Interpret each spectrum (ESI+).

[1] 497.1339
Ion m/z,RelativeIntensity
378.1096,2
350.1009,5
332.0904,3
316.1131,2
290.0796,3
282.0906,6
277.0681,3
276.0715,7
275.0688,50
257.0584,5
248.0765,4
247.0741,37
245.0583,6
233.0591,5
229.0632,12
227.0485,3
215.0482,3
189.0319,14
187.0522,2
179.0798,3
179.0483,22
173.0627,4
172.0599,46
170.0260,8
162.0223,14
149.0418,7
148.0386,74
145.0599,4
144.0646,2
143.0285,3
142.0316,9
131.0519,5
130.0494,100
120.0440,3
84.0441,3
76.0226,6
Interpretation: Likely formula C20H24N4O9S ([M+H]+, ion C20H25N4O9S+). Likely class: Carboxylic acids and derivatives. It comes off at 2.9 min.
Candidates for C20H24N4O9S [M+H]+, with the chance of each: CC(=O)NC(CCC(=O)NC(CSC(=O)c1ccccc1NC=O)C(=O)NCC(=O)O)C(=O)O (in silico), p=10%; something else, p=90%
Fragment ions: 350.1009: C12H20N3O7S+; 282.0906: C12H16N3O3S+; 229.0632: C9H13N2O3S+; 189.0319: C6H9N2O3S+; 172.0599: C7H10NO4+; 170.0260: C7H8NO2S+; 162.0223: C5H8NO3S+; 148.0386: C8H6NO2+; 145.0599: C5H9N2O3+; 142.0316: C6H8NOS+; 130.0494: C5H8NO3+

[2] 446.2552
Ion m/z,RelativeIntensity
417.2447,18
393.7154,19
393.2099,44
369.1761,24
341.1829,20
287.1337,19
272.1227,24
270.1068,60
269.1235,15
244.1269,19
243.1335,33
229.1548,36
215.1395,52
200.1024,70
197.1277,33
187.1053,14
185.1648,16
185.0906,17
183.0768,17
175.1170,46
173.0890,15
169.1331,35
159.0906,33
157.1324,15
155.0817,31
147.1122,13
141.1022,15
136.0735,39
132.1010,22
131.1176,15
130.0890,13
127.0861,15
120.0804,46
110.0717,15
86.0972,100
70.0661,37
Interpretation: Low-mass fragments fit 169.1331 C9H17N2O+, 155.0817 C7H11N2O2+, 147.1122 C6H15N2O2+, 141.1022 C7H13N2O+, 131.1176 C6H15N2O+, 127.0861 C6H11N2O+. It comes off at 3.0 min.

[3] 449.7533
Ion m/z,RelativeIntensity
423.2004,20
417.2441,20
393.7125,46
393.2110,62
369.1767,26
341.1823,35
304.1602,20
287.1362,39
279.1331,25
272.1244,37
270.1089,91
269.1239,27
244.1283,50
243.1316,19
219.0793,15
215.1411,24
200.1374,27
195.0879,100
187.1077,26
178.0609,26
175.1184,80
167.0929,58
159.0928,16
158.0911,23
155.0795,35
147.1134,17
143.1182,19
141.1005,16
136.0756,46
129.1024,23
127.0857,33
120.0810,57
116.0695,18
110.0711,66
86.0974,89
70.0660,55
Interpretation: Low-mass fragments fit 136.0756 C8H10NO+, 129.1024 C6H13N2O+, 110.0711 C5H8N3+. It comes off at 3.0 min.

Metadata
Species: Mus musculus
Acquired on: impact
Sample: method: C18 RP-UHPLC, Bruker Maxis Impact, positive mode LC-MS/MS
